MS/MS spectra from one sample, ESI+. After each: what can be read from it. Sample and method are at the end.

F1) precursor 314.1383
268.0963 100 C16H14NO3+ loss of C2H6O
212.1064 14 C14H14NO+
286.1068 13 C16H16NO4+ loss of C2H4
184.1115 9 C13H14N+
Assignment: [M+H]+ of C18H19NO4; best candidate, uncertain: Coumarin 314, CCOC(=O)c1cc2cc3c4c(c2oc1=O)CCCN4CCC3. Retention time: 8.1 min.
Chance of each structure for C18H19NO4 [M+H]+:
  Coumarin 314, CCOC(=O)c1cc2cc3c4c(c2oc1=O)CCCN4CCC3 (0.52)
  not listed (0.48)

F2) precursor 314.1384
268.0961 100 C16H14NO3+ loss of C2H6O
212.1064 17 C14H14NO+
286.1062 12 C16H16NO4+ loss of C2H4
184.1117 8 C13H14N+
Assignment: [M+H]+ of C18H19NO4; best candidate, uncertain: Coumarin 314, CCOC(=O)c1cc2cc3c4c(c2oc1=O)CCCN4CCC3. Class: Coumarins and derivatives. Retention time: 8.2 min.
Chance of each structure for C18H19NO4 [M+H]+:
  Coumarin 314, CCOC(=O)c1cc2cc3c4c(c2oc1=O)CCCN4CCC3 (0.52)
  not listed (0.48)

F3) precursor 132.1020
86.0963 100 C5H12N+ loss of CH2O2
88.0041 38
89.0019 20
97.0096 16
98.0068 7
115.9639 7
69.0698 6 C5H9+ loss of CH5NO2
78.9988 4
117.9594 4
79.9967 3
132.1016 3 C6H14NO2+ precursor
Assignment: C6H14NO2+; most likely C6H13NO2 as [M+H]+. No structure assigned. Class: Carboxylic acids and derivatives. This scan alone may not settle the call. Retention time: 8.1 min.
Chance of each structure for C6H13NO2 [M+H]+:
  Leucine, CC(C)CC(N)C(=O)O (0.11)
  Isoleucine, CCC(C)C(N)C(=O)O (0.05)
  Norleucine, CCCCC(N)C(=O)O (0.03)
  not listed (0.81)

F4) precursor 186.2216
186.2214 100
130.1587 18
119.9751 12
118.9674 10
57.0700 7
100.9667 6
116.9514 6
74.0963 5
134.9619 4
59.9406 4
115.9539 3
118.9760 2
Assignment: The ion is C12H28N+. Retention time: 8.2 min.

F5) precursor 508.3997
445.3299 100 C28H45O4+ loss of C2H9NO
167.0701 62 C9H11O3+
81.0698 25 C6H9+
165.0906 25 C10H13O2+
151.0751 23 C9H11O2+
427.3180 21 C28H43O3+ loss of C2H11NO2
95.0853 21 C7H11+
109.1012 19 C8H13+
69.0698 15 C5H9+
123.1167 11 C9H15+
83.0853 9 C6H11+
189.0903 8 C12H13O2+
67.0542 8 C5H7+
149.0957 7 C10H13O+
205.1226 6 C13H17O2+
193.0860 6 C11H13O3+
137.1324 6 C10H17+
203.1063 6 C13H15O2+
137.0598 6 C8H9O2+
97.1011 5 C7H13+
207.1015 5 C12H15O3+
179.0692 4 C10H11O3+
Assignment: C30H54NO5+; most likely C30H50O5 as [M+NH4]+. No structure assigned. This scan alone may not settle the call. Retention time: 8.2 min.

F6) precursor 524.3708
184.0729 100 C5H15NO4P+
461.3616 64
86.0963 29 C5H12N+
165.0907 20 C10H13O2+
121.0648 19 C8H9O+
124.9995 18 C2H6O4P+
139.0751 18 C8H11O2+
104.1068 14 C5H14NO+
443.3510 13
69.0698 12 C5H9+
127.0750 11 C7H11O2+
81.0697 11 C6H9+
60.0809 9 C3H10N+
95.0852 9 C7H11+
387.2878 8 C25H39O3+
109.1014 6 C8H13+
83.0852 6 C6H11+
177.0916 6 C11H13O2+
524.3655 5 C26H55NO7P+ precursor
55.0544 5 C4H7+
57.0701 5 C4H9+
425.3394 5 C22H50O5P+ loss of C4H5NO2
Assignment: Ion formula probably C26H55NO7P+. This scan alone may not settle the call. Retention time: 8.2 min.

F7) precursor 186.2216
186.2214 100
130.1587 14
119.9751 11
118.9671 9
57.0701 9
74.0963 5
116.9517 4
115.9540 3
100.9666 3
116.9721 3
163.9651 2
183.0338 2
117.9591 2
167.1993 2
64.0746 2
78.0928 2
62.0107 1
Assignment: The ion is C12H28N+. Retention time: 8.2 min.

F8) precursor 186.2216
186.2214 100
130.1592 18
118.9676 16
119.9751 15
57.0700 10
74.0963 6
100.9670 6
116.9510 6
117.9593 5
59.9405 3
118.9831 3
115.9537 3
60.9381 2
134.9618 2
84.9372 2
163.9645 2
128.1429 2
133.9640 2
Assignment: The ion is C12H28N+. Retention time: 8.1 min.

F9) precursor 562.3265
104.1069 100 C5H14NO+
503.2524 26 C23H45KO7P+ loss of C3H9N
86.0963 23 C5H12N+
562.3257 19 C26H54KNO7P+ precursor
60.0809 4 C3H10N+
71.0729 4
Assignment: Tentatively the lipid LPC 18:0 (C26H54NO7P, [M+K]+). Retention time: 8.3 min.

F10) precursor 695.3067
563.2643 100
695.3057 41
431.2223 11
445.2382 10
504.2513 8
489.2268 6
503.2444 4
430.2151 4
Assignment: Ion formula probably C39H43N4O8+. This scan alone may not settle the call. Retention time: 8.1 min.
Chance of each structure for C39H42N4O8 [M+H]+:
  C=Cc1c(C)c2cc3[nH]c(cc4nc(cc5nc(cc1[nH]2)C(C)=C5CCC(=O)OC1OC(CO)C(O)C1O)C(CCC(=O)O)=C4C)c(C)c3C=C (0.17)
  not listed (0.83)

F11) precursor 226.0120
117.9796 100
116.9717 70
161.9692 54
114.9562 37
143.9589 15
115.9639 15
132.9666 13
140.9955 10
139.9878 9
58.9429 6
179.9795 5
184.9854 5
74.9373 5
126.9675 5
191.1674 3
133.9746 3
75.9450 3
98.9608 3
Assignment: Likely inorganic or metal-containing ion. Retention time: 8.2 min.

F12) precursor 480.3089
165.0908 100 C10H13O2+
339.2886 94 C21H39O3+
166.0945 36
308.2946 16 C20H38NO+
81.0699 14 C6H9+
62.0601 13 C2H8NO+
95.0854 13 C7H11+
69.0698 12 C5H9+
97.1008 11 C7H13+
83.0853 10 C6H11+
55.0181 10 C3H3O+
444.3555 10
55.0544 9 C4H7+
164.0832 8
137.0961 8 C9H13O+
151.0747 7 C9H11O2+
73.0284 7 C3H5O2+
109.1010 7 C8H13+
205.1227 7 C13H17O2+
191.1069 6 C12H15O2+
67.0544 6 C5H7+
71.0854 6 C5H11+
Assignment: Likely the lipid LPE 18:1 (C23H46NO7P, [M+H]+). Retention time: 8.2 min.

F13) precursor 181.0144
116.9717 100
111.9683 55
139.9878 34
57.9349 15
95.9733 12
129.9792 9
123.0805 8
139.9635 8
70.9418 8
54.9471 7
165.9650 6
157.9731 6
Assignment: Likely inorganic or metal-containing ion. Retention time: 8.1 min.

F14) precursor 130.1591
130.1590 100 C8H20N+ precursor
88.1120 40 C5H14N+ loss of C3H6
87.0040 32
74.0963 10 C4H12N+ loss of C4H8
57.0700 10 C4H9+ loss of C4H11N
77.9986 9
113.9635 6
96.0093 3
74.0235 2
84.0804 2
72.9371 1
Assignment: The ion is C8H20N+. Class: Organonitrogen compounds. This scan alone may not settle the call. Retention time: 8.2 min.

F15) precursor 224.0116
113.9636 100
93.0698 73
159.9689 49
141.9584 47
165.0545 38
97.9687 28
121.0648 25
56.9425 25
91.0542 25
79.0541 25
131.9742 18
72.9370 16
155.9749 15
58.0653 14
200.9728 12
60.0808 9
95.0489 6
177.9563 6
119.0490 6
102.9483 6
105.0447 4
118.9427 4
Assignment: Likely inorganic or metal-containing ion. This scan alone may not settle the call. Retention time: 8.3 min.

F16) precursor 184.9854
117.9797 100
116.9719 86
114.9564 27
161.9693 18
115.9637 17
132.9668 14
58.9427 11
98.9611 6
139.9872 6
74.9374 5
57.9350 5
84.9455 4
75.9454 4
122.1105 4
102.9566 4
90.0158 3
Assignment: Likely inorganic or metal-containing ion. Retention time: 8.3 min.

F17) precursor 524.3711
104.1069 100 C5H14NO+
184.0731 89 C5H15NO4P+
86.0963 45 C5H12N+
524.3703 39 C26H55NO7P+ precursor
124.9997 21 C2H6O4P+
60.0809 14 C3H10N+
506.3600 8 C26H53NO6P+ loss of H2O
71.0729 4
Assignment: The ion is C26H55NO7P+. Class: Glycerophospholipids. This scan alone may not settle the call. Retention time: 8.3 min.

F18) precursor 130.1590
130.1590 100 C8H20N+ precursor
88.1120 44 C5H14N+ loss of C3H6
87.0040 35
74.0964 10 C4H12N+ loss of C4H8
57.0701 9 C4H9+ loss of C4H11N
77.9987 7
113.9635 7
96.0093 3
84.0805 2
74.0234 2
86.0963 2 C5H12N+ loss of C3H8
Assignment: The ion is C8H20N+. This scan alone may not settle the call. Retention time: 8.3 min.

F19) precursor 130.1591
130.1589 100 C8H20N+ precursor
88.1120 42 C5H14N+ loss of C3H6
87.0039 27
74.0963 11 C4H12N+ loss of C4H8
57.0700 10 C4H9+ loss of C4H11N
77.9987 8
113.9634 6
96.0088 2
84.0807 2
74.0235 1
86.0961 1
Assignment: Ion formula probably C8H20N+. Class: Organonitrogen compounds. This scan alone may not settle the call. Retention time: 8.2 min.

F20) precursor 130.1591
130.1589 100 C8H20N+ precursor
88.1120 44 C5H14N+ loss of C3H6
87.0040 40
74.0963 10 C4H12N+ loss of C4H8
57.0700 10 C4H9+ loss of C4H11N
113.9635 8
77.9986 4
84.0807 2
74.0235 2
86.0962 2 C5H12N+ loss of C3H8
Assignment: The ion is C8H20N+. Class: Organonitrogen compounds. This scan alone may not settle the call. Retention time: 8.3 min.

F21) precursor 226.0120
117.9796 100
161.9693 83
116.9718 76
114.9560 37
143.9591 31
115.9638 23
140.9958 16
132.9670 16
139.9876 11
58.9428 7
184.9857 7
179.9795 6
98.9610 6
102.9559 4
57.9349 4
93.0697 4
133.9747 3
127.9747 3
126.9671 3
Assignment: Likely inorganic or metal-containing ion. Retention time: 8.1 min.

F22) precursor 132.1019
86.0964 100 C5H12N+ loss of CH2O2
88.0041 30
89.0019 14
97.0095 14
98.0072 9
69.0699 6 C5H9+ loss of CH5NO2
115.9640 5
72.0807 4
Assignment: C6H14NO2+; most likely C6H13NO2 as [M+H]+. No structure assigned. Class: Carboxylic acids and derivatives. This scan alone may not settle the call. Retention time: 8.3 min.
Chance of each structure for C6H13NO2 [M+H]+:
  Leucine, CC(C)CC(N)C(=O)O (0.11)
  Isoleucine, CCC(C)C(N)C(=O)O (0.05)
  Norleucine, CCCCC(N)C(=O)O (0.03)
  not listed (0.81)

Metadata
Species: Mus musculus
Mass spectrometer: Q Exactive
Data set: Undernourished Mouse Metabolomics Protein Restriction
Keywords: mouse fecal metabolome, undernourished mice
